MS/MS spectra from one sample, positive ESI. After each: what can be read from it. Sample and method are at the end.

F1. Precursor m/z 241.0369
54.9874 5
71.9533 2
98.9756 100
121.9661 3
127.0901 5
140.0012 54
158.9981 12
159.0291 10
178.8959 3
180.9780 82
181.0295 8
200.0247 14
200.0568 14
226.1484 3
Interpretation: Likely metal adduct ion. Confidence 0.53. Retention time: 1106 s.

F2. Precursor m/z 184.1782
59.0625 5
82.9978 13
84.0816 12 C5H10N+
88.1130 4 C5H14N+ (C5H8N2 lost)
100.0534 6
101.0111 4
101.1087 48 C5H13N2+ (C5H9N lost)
124.0255 9
124.9416 3
125.1079 5 C7H13N2+ (C3H9N lost)
142.0958 3
143.0531 5
165.9658 5
184.1809 100 C10H22N3+ (precursor)
Interpretation: Ion formula probably C10H22N3+. Confidence 0.84. Retention time: 810 s.

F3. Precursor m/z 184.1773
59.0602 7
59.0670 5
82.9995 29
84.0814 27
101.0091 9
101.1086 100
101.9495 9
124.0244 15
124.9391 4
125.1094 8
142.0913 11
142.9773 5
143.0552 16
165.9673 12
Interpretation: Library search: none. No formula scored well. Retention time: 953 s.

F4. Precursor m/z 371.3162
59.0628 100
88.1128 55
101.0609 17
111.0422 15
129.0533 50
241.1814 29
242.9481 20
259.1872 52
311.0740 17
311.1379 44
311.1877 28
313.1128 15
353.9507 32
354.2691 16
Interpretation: Ion formula probably C22H43O4+. Retention time: 632 s.

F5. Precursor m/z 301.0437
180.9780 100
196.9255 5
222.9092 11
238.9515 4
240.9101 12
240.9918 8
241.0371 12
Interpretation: Likely inorganic or metal-containing ion. Confidence 0.80. Retention time: 1067 s.

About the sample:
This injection: run type: standard; method: reversed-phase LC-MS, positive mode, QTOF; material: lipid standards
Data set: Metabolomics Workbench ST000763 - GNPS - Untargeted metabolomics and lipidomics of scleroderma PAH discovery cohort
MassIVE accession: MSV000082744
